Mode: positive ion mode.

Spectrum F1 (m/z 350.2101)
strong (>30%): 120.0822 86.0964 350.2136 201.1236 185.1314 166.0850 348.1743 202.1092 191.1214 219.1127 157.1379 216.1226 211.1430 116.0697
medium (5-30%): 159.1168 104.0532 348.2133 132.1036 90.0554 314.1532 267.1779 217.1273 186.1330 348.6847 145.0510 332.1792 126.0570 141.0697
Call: Tentatively Phe-Ala-Leu, CC(C)CC(NC(=O)C(C)NC(=O)C(N)Cc1ccccc1)C(=O)O or a related isomer (C18H27N3O4, [M+H]+). A better scan would help confirm this. Estimated probability 0.60. RT 179 s.
Candidates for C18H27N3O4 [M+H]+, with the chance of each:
  Phe-Ala-Leu, CC(C)CC(NC(=O)C(C)NC(=O)C(N)Cc1ccccc1)C(=O)O: 0.11
  Ala-Phe-Leu, CC(C)CC(NC(=O)C(Cc1ccccc1)NC(=O)C(C)N)C(=O)O: 0.05
  Leu-Ala-Phe, CC(C)CC(N)C(=O)NC(C)C(=O)NC(Cc1ccccc1)C(=O)O: 0.05
  Ala-Leu-Phe, CC(C)CC(NC(=O)C(C)N)C(=O)NC(Cc1ccccc1)C(=O)O: 0.04
  CC(C)CC(NC(=O)CCNC(=O)C(N)Cc1ccccc1)C(=O)O: 0.03
  other: 0.72
Peak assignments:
  m/z 86.0964 C5H12N+
  m/z 90.0554 C3H8NO2+
  m/z 116.0697 C5H10NO2+
  m/z 120.0822 C8H10N+
  m/z 126.0570 C6H8NO2+
  m/z 132.1036 C6H14NO2+
  m/z 141.0697 C11H9+
  m/z 145.0510 C6H9O4+
  m/z 159.1168 C12H15+ (loss of C6H13N3O4)
  m/z 201.1236 C9H17N2O3+ (loss of C9H11NO)
  m/z 202.1092 C9H16NO4+ (loss of C9H12N2)
  m/z 211.1430 C11H19N2O2+ (loss of C7H9NO2)
  m/z 216.1226 C10H18NO4+ (loss of C8H10N2)
  m/z 219.1127 C12H15N2O2+ (loss of C6H13NO2)

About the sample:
Organism or sample type: Mus musculus
Mass spectrometer: maXis
Antibiotics: none
Treatment: high-fat diet
Time: 6 months
Material: feces
Strain: C57Bl/6
Method: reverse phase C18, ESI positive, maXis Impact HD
Health: NASH, obese, no b or t cells
Extract: ethanol-water (9:1)
Dataset: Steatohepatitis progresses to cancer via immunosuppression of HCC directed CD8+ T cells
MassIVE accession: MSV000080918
